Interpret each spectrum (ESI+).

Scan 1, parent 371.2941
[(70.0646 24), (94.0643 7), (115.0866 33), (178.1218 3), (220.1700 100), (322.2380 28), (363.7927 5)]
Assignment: By mass alone: 115.0866 C5H11N2O+, 70.0646 C4H8N+. Commonly read as 70.0646 (proline immonium), though other structures fit. Retention time: 1338 s.

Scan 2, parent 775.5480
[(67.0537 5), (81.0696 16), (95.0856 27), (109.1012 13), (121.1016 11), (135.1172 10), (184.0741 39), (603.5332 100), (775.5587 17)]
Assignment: By mass alone: 135.1172 C10H15+, 121.1016 C9H13+, 109.1012 C8H13+, 95.0856 C7H11+, 81.0696 C6H9+, 67.0537 C5H7+. Retention time: 1418 s.

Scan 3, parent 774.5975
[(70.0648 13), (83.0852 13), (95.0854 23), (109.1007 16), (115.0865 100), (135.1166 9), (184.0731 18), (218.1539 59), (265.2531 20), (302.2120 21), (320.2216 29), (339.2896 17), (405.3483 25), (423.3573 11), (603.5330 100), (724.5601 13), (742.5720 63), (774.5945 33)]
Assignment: Precursor loses CH4O to 742.5720. By mass alone: 135.1166 C10H15+, 115.0865 C5H11N2O+, 109.1007 C8H13+, 95.0854 C7H11+, 83.0852 C6H11+, 70.0648 C4H8N+. Retention time: 1301 s.

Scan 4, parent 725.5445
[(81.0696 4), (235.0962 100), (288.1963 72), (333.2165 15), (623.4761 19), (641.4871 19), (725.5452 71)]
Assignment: Candidate ion formulas, none certain: C44H73N2O6+ (100% of fragment height). Retention time: 1272 s.

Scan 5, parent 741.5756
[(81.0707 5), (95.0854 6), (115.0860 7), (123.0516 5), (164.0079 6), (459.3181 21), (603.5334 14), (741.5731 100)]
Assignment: By mass alone: 115.0860 C5H11N2O+, 95.0854 C7H11+. Retention time: 1382 s.

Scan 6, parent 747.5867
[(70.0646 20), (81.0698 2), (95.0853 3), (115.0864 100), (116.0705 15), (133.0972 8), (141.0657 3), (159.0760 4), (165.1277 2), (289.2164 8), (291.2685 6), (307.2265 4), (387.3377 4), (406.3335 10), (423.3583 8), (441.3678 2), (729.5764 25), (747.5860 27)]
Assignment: Best ion formula, uncertain: C44H79N2O7+. Estimated probability 0.81. Retention time: 1293 s.
Annotated peaks: 747.5860 C44H79N2O7+ (precursor); 729.5764 C44H77N2O6+; 423.3583 C25H47N2O3+; 387.3377 C25H43N2O+; 291.2685 C20H35O+; 289.2164 C19H29O2+; 133.0972 C5H13N2O2+; 116.0705 C5H10NO2+; 115.0864 C5H11N2O+; 70.0646 C4H8N+

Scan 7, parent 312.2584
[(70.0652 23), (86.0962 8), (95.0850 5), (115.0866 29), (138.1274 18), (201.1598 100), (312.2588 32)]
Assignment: By mass alone: 95.0850 C7H11+, 86.0962 C5H12N+, 70.0652 C4H8N+. Commonly read as 70.0652 (proline immonium), though other structures fit. Retention time: 1432 s.

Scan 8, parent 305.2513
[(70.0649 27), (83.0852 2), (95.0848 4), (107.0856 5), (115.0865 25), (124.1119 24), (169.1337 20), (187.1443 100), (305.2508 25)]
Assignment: By mass alone: 70.0649 C4H8N+. Commonly read as 70.0649 (proline immonium), though other structures fit. Retention time: 1427 s.

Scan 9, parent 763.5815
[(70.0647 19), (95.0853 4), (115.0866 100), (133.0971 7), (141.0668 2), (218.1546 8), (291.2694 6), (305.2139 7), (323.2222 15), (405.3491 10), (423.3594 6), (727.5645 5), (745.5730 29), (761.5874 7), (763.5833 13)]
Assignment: Precursor loses H2O to 745.5730. By mass alone: 133.0971 C5H13N2O2+, 115.0866 C5H11N2O+, 70.0647 C4H8N+. Commonly read as 70.0647 (proline immonium), though other structures fit. Retention time: 1275 s.

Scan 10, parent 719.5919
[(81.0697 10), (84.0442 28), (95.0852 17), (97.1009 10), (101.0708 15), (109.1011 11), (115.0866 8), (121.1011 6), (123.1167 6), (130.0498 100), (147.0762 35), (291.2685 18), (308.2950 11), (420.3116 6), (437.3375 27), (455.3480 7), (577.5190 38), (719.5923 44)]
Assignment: Best ion formula, uncertain: C43H79N2O6+. Estimated probability 0.69. Retention time: 1399 s.
Possible structures for C43H78N2O6 [M+H]+ (probability): CCCCCCCCC=CCCCCCCCC(=O)OC(CCCCCCCC=CCCCCCCCC)CC(=O)NC(CCC(N)=O)C(=O)O (in silico) (0.11); CCCCCCCCC=CCCCCCCCC(=O)OC(C=CCCCCCCCC)CCCCCCCCC(=O)NC(CCC(N)=O)C(=O)O (in silico) (0.03); CCCCCCC=CCCCCCCCC(=O)OC(CCCC=CCCCCCCCC)CCCCCCCC(=O)NC(CCC(N)=O)C(=O)O (in silico) (0.03); not listed (0.83)
Annotated peaks: 719.5923 C43H79N2O6+ (precursor); 577.5190 C37H69O4+; 455.3480 C25H47N2O5+; 437.3375 C25H45N2O4+; 420.3116 C25H42NO4+; 308.2950 C20H38NO+; 291.2685 C20H35O+; 147.0762 C5H11N2O3+; 130.0498 C5H8NO3+; 123.1167 C9H15+; 121.1011 C9H13+; 115.0866 C5H11N2O+; 109.1011 C8H13+; 101.0708 C4H9N2O+; 97.1009 C7H13+; 95.0852 C7H11+; 84.0442 C4H6NO+; 81.0697 C6H9+

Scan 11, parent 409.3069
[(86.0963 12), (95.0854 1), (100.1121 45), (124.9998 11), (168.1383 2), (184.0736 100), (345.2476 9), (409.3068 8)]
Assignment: By mass alone: 100.1121 C6H14N+, 86.0963 C5H12N+. Retention time: 1344 s.

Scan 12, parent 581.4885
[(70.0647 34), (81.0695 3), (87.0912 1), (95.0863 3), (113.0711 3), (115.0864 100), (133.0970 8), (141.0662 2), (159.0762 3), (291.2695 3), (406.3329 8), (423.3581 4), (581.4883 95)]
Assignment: Tentatively CCCCCCC=CCCCCCCCC(=O)OC(CCCCCC)CCCCCC(=O)NC(CCCN)C(=O)O or a related isomer (C34H64N2O5, [M+H]+). Likely class: Carboxylic acids and derivatives. Estimated probability 0.51. Retention time: 1308 s.
Possible structures for C34H64N2O5 [M+H]+ (probability): CCCCCC=CCCCCCCCC(=O)OC(CCCCCC)CCCCCCC(=O)NC(CCCN)C(=O)O (0.07); CCCCCCCCCC=CC(CCCCCCC(=O)NC(CCCN)C(=O)O)OC(=O)CCCCCCCCC (0.05); CCCCCCC=CCCCCCCCC(=O)OC(CCCCCC)CCCCCC(=O)NC(CCCN)C(=O)O (0.03); CCCCC=CCCCCCCCC(=O)OC(CCCCCCC)CCCCCCC(=O)NC(CCCN)C(=O)O (0.03); not listed (0.82)
Annotated peaks: 581.4883 C34H65N2O5+ (precursor); 406.3329 C25H44NO3+; 133.0970 C5H13N2O2+; 115.0864 C5H11N2O+; 70.0647 C4H8N+

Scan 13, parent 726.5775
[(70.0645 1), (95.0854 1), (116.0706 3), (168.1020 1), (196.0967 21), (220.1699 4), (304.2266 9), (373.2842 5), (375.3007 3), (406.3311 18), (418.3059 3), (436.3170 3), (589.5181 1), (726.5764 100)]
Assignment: By mass alone: 116.0706 C5H10NO2+, 95.0854 C7H11+, 70.0645 C4H8N+. Candidate ion formulas, none certain: C44H76N3O5+ (100% of fragment height). Retention time: 1404 s.

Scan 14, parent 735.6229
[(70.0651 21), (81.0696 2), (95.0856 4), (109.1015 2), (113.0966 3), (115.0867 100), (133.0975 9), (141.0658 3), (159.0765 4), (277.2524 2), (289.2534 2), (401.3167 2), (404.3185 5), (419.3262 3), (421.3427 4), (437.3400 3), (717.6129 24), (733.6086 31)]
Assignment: C44H83N2O6+; most likely C44H82N2O6 as [M+H]+. No structure assigned. Estimated probability 0.72. Retention time: 1411 s.
Annotated peaks: 717.6129 C44H81N2O5+; 421.3427 C25H45N2O3+; 133.0975 C5H13N2O2+; 115.0867 C5H11N2O+; 70.0651 C4H8N+

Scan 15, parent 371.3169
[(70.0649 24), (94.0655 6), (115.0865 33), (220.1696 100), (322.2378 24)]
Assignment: By mass alone: 115.0865 C5H11N2O+, 94.0655 C6H8N+, 70.0649 C4H8N+. Commonly read as 70.0649 (proline immonium), though other structures fit. Retention time: 1317 s.

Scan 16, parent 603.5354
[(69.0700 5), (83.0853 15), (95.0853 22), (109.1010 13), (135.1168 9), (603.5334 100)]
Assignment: Best ion formula, uncertain: C39H71O4+. Likely class: Glycerolipids. Estimated probability 0.78. Retention time: 1373 s.
Annotated peaks: 603.5334 C39H71O4+ (precursor); 135.1168 C10H15+; 109.1010 C8H13+; 95.0853 C7H11+; 83.0853 C6H11+; 69.0700 C5H9+

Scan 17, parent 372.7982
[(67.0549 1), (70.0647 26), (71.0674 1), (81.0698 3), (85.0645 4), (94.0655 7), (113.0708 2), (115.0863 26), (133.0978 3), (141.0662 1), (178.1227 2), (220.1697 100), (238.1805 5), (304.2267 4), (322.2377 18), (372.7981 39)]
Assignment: By mass alone: 115.0863 C5H11N2O+, 94.0655 C6H8N+, 70.0647 C4H8N+. Commonly read as 70.0647 (proline immonium), though other structures fit. Retention time: 1328 s.

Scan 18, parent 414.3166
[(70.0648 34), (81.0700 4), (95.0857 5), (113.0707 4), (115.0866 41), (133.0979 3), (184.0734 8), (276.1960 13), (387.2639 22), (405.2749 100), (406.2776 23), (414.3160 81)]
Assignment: By mass alone: 115.0866 C5H11N2O+, 95.0857 C7H11+, 70.0648 C4H8N+. Commonly read as 70.0648 (proline immonium), though other structures fit. Retention time: 1430 s.

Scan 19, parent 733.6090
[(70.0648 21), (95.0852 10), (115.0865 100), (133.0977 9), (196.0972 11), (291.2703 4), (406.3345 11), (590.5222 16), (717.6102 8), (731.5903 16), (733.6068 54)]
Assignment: By mass alone: 115.0865 C5H11N2O+, 95.0852 C7H11+, 70.0648 C4H8N+. Commonly read as 70.0648 (proline immonium), though other structures fit. Retention time: 1382 s.

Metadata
Organism or sample type: Epibacterium
MS platform: impact II
Medium: broth
Strain: Cnat-2-28
Extract: Lyophilized
Data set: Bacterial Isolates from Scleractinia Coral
